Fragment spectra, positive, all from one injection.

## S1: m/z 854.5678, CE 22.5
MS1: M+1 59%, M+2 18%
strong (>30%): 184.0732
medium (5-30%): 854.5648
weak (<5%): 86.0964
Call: A weak lead: PC 42:9;O, C50H82NO9P, [M+H-H2O]+. Confidence 0.68. Observed at 6.7 min.
Peak formulas, by exact mass: 854.5648 = C50H81NO8P+ (precursor) | 184.0732 = C5H15NO4P+

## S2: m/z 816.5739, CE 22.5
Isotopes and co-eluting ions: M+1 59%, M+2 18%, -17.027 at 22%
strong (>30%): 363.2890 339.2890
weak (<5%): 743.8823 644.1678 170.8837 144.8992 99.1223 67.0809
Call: Ion formula probably C44H83NO10P+. Observed at 6.8 min.
Peak formulas, by exact mass: 363.2890 = C23H39O3+ | 339.2890 = C21H39O3+

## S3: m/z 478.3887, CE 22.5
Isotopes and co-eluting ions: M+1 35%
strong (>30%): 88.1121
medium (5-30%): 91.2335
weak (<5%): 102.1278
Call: The ion is C29H52NO4+. Confidence 0.97. Observed at 6.7 min.
Peak formulas, by exact mass: 88.1121 = C5H14N+

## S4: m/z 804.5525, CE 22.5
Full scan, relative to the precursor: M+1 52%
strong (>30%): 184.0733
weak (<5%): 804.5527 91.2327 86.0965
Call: Ion C46H79NO8P+, likely [M+H]+ of C46H78NO8P; structure open. Likely class: Glycerophospholipids. Confidence 0.91. Observed at 6.7 min.
Peak formulas, by exact mass: 804.5527 = C46H79NO8P+ (precursor) | 184.0733 = C5H15NO4P+

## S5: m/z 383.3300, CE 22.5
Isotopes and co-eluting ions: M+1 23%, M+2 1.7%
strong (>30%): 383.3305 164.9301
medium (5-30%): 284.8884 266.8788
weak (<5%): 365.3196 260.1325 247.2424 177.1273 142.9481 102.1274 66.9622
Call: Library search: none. Formula: undetermined. Neutral losses: H2O to 365.3196. Small ions: 102.1274 C6H16N+. Observed at 6.8 min.

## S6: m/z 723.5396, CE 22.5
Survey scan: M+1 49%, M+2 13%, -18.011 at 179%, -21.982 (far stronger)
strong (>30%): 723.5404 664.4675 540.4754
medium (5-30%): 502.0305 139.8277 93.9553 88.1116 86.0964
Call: A weak lead: SM 34:2;O2, C39H77N2O6P, [M+Na]+. Confidence 0.54. Observed at 6.7 min.
Peak formulas, by exact mass: 723.5404 = C39H77N2NaO6P+ (precursor) | 664.4675 = C36H68NNaO6P+ (loss of C3H9N) | 88.1116 = C5H14N+ | 86.0964 = C5H12N+

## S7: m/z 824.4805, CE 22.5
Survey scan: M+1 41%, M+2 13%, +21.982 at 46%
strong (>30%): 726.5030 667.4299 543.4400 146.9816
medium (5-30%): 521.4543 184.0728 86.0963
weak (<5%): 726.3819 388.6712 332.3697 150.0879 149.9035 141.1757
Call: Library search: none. Formula: undetermined. Neutral losses: H3PO4 to 726.5030. Small ions: 86.0963 C5H12N+. Observed at 6.7 min.

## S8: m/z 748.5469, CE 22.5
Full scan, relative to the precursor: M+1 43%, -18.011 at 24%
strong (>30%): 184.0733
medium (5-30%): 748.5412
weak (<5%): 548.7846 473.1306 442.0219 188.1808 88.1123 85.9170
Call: A weak lead: PS O-34:1, C40H78NO9P, [M+H]+. A better scan would help confirm this. Confidence 0.67. Observed at 6.7 min.
Peak formulas, by exact mass: 748.5412 = C40H79NO9P+ (precursor) | 184.0733 = C5H15NO4P+

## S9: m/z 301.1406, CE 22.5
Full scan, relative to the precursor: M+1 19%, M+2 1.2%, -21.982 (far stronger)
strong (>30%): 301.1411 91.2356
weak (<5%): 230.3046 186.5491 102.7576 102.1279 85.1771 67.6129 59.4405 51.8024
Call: The ion is C16H22NaO4+. Another ion of the same compound would help confirm this. Observed at 6.8 min.

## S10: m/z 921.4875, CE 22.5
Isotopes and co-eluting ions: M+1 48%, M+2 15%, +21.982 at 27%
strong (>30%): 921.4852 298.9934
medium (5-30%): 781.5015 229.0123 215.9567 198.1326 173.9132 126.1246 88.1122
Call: Likely the lipid PI 38:6 (C47H79O13P, [M+K]+). Another ion of the same compound would help confirm this. Confidence 0.74. Observed at 6.7 min.

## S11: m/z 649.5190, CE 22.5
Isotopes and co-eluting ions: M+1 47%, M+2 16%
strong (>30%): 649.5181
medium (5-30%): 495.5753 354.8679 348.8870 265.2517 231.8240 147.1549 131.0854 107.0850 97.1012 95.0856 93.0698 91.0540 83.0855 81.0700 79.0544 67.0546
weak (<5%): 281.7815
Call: Ion C43H69O4+, likely [M+H-H2O]+ of C43H70O5; structure open. Likely class: Glycerolipids. A better scan would help confirm this. Confidence 0.82. Observed at 6.7 min.
Peak formulas, by exact mass: 649.5181 = C43H69O4+ (precursor) | 265.2517 = C18H33O+ | 131.0854 = C10H11+ | 107.0850 = C8H11+ | 97.1012 = C7H13+ | 95.0856 = C7H11+ | 93.0698 = C7H9+ | 91.0540 = C7H7+ | 83.0855 = C6H11+ | 81.0700 = C6H9+ | 79.0544 = C6H7+ | 67.0546 = C5H7+

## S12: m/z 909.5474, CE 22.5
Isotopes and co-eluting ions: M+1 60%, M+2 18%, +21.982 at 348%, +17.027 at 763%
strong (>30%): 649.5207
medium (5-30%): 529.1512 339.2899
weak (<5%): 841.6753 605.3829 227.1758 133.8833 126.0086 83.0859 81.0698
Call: A weak lead: PI 40:7, C49H81O13P, [M+H]+. Confidence 0.67. Observed at 6.8 min.
Peak formulas, by exact mass: 649.5207 = C43H69O4+ | 605.3829 = C31H58O9P+ | 339.2899 = C21H39O3+ | 83.0859 = C6H11+ | 81.0698 = C6H9+

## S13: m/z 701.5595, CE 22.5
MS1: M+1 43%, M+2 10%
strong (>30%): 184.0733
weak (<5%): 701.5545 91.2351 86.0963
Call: Lipid SM 34:2;O2 (C39H77N2O6P, [M+H]+); chains and positions are not fixed. Confidence 0.99. Observed at 6.7 min.
Peak formulas, by exact mass: 701.5545 = C39H78N2O6P+ (precursor) | 184.0733 = C5H15NO4P+

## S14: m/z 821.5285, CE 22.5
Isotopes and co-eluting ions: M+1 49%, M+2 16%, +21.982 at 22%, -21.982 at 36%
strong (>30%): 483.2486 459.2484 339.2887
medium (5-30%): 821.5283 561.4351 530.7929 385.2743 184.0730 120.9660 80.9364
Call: Ion formula probably C44H79NaO10P+. Observed at 6.8 min.
Peak formulas, by exact mass: 821.5283 = C44H79NaO10P+ (precursor) | 385.2743 = C25H37O3+ | 184.0730 = C9H12O4+•

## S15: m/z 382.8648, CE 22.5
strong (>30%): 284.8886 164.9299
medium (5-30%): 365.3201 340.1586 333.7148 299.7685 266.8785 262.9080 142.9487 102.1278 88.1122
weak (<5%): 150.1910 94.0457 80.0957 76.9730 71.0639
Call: Reads as inorganic or metal-containing ion. Confidence 0.80. The spectrum may be mixed. Observed at 6.8 min.

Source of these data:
Sample origin: Homo sapiens
MS platform: Thermo Q Exactive Orbitrap
Study design: Monophasic lipid extraction was characterised in HepG2 cancer cells. Cells were treated with a desaturase inhibitor for 24 h and compared with untreated controls to see changes in lipid families.
Treatment: desaturase inhibitor
Time: 24 h
Material: HepG2 cells
Strain: HepG2
Method: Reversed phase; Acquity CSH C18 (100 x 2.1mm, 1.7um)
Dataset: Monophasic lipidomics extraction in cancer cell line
